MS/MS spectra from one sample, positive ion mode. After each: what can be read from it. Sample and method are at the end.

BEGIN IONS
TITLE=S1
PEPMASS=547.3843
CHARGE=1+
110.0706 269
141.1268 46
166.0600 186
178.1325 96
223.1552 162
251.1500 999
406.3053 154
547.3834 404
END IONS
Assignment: Best ion formula, uncertain: C30H51N4O5+. (p = 0.88). Retention 711 s.
Fragment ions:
  547.3834 C30H51N4O5+ precursor
  251.1500 C12H19N4O2+
  223.1552 C11H19N4O+
  178.1325 C10H16N3+
  166.0600 C7H8N3O2+
  141.1268 C9H17O+
  110.0706 C5H8N3+

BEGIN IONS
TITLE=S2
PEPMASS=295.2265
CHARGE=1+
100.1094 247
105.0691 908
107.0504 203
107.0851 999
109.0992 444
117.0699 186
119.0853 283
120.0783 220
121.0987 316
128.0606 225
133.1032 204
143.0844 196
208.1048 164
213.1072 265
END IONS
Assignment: Best ion formula, uncertain: C18H31O3+. Retention 983 s.

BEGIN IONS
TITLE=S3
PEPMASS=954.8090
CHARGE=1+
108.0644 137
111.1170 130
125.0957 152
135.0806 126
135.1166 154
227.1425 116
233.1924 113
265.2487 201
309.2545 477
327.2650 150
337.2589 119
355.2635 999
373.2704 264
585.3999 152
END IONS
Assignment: By mass alone: 135.1166 C10H15+, 111.1170 C8H15+, 108.0644 C3H10NO3+. Retention 1289 s.

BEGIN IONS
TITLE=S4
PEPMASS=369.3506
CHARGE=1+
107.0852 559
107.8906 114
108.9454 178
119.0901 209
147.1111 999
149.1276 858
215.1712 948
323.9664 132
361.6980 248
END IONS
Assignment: By mass alone: 147.1111 C6H15N2O2+, 107.0852 C8H11+. Retention 1392 s.

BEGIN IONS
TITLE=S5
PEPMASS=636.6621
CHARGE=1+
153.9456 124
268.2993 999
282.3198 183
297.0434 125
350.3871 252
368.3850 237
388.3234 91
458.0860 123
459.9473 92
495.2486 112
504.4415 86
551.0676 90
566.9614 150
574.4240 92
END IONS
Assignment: Formula candidates: C42H86NO2+, score 0.15. Retention 1403 s.

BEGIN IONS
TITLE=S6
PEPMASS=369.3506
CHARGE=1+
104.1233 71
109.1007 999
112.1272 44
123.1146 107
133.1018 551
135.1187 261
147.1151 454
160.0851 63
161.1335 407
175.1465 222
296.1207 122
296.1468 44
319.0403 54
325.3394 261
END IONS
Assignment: Best ion formula, uncertain: C27H45+. (p = 0.85). Retention 1416 s.
Fragment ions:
  175.1465 C13H19+ (loss of C14H26)
  147.1151 C11H15+
  133.1018 C10H13+
  109.1007 C8H13+

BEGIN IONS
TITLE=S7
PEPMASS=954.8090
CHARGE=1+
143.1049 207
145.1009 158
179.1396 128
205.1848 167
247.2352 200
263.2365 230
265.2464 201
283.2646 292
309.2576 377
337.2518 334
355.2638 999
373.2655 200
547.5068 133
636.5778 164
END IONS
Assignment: By mass alone: 145.1009 C11H13+. Retention 1479 s.

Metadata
Study organism: Environmental
Instrument: Agilent 6545 LC/Q-TOF
Treatment: Ursodiol
Medium: GAM medium
Data set: Drug metabolism by the human gut microbiome
Repository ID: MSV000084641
